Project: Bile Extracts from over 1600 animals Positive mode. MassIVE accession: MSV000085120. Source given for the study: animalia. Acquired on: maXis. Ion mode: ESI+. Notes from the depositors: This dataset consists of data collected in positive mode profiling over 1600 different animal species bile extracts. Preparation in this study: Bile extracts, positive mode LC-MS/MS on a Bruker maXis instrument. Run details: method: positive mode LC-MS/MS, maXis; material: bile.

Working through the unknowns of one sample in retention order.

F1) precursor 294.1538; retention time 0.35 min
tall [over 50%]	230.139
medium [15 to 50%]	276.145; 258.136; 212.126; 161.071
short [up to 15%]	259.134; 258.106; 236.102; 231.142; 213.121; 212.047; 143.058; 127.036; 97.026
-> Likely formula C12H23NO7 ([M+H]+, ion C12H24NO7+).

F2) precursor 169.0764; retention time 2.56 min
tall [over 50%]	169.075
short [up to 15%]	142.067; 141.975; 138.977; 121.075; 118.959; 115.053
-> The ion is C11H9N2+. A better scan would help confirm this.

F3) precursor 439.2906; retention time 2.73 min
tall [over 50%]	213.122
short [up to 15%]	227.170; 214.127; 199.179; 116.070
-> [M+H]+ of C22H38N4O5; a weak lead is CCC(C)C(N)C(=O)NC(CC(C)C)C(=O)N1CCCC1C(=O)N1CCCC1C(=O)O or something close to it. Class: Polypeptides.
Candidates for C22H38N4O5 [M+H]+, with the chance of each: CCC(C)C(N)C(=O)NC(CC(C)C)C(=O)N1CCCC1C(=O)N1CCCC1C(=O)O (0.15); CCC(C)C(NC(=O)C(N)CC(C)C)C(=O)N1CCCC1C(=O)N1CCCC1C(=O)O (in silico) (0.06); CC(C)CC(N)C(=O)NC(CC(C)C)C(=O)N1CCCC1C(=O)N1CCCC1C(=O)O (in silico) (0.05); CCC(C)C(N)C(=O)NC(C(=O)N1CCCC1C(=O)N1CCCC1C(=O)O)C(C)CC (in silico) (0.04); something else (0.70)

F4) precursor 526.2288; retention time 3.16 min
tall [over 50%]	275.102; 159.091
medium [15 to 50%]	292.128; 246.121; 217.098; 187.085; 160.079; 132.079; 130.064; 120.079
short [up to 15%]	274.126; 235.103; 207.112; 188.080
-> Small ions: 159.091 C10H11N2+, 130.064 C9H8N+. Often a marker: 159.091 (tryptophan immonium), 130.064 (indole methylene); isomers are possible.

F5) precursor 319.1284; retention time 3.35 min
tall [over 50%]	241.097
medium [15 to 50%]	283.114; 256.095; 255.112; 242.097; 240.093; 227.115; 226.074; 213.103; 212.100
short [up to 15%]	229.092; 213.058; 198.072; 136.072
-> Neutral losses: CH2O2 + H2O to 255.112. Tentative composition C16H19N2O5+.

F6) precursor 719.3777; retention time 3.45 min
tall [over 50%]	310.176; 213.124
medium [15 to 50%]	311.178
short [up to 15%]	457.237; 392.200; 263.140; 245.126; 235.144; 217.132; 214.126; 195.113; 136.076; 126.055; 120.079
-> Small ions: 136.076 C8H10NO+, 126.055 C6H8NO2+.

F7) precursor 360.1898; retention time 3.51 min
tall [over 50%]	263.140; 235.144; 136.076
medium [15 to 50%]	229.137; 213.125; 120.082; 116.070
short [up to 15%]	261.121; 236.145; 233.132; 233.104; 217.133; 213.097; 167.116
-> Tentative composition C19H26N3O4+.

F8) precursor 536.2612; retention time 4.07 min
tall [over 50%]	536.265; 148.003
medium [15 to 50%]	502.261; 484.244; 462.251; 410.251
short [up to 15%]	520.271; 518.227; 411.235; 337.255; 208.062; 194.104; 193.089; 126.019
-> Tentative composition C26H43NNaO7S+.

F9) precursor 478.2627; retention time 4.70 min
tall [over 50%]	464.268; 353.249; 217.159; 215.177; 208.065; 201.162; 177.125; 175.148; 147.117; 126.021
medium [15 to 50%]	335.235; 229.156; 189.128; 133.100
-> Tentative composition C26H40NO5S+. A better scan would help confirm this.

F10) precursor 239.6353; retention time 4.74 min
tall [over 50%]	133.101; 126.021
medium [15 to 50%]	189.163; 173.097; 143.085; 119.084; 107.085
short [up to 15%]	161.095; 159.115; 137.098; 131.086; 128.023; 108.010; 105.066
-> Unassigned.

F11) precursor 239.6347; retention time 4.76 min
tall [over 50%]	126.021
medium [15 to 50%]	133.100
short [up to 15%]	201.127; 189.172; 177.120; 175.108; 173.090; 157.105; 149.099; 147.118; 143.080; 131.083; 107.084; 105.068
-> Unassigned.

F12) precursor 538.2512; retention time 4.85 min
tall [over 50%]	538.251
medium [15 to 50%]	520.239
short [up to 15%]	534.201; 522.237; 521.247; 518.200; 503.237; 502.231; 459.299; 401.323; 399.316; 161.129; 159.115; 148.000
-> Neutral losses: H2O to 520.239, 2 H2O to 502.231.

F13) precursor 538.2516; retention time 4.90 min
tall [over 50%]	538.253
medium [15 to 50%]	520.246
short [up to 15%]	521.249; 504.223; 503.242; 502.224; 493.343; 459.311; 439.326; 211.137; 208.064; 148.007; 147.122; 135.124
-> No confident match or formula.

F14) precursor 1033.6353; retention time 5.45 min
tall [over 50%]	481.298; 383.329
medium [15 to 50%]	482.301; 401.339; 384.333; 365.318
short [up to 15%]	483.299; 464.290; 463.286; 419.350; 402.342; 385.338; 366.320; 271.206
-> Tentative composition C54H97O14S2+.

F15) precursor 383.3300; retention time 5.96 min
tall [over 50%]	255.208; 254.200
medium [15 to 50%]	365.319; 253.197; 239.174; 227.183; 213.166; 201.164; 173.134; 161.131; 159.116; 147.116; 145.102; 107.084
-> Neutral losses: H2O to 365.319. Tentative composition C27H43O+. A better scan would help confirm this. Some main peaks are unassigned, so the spectrum may be mixed.
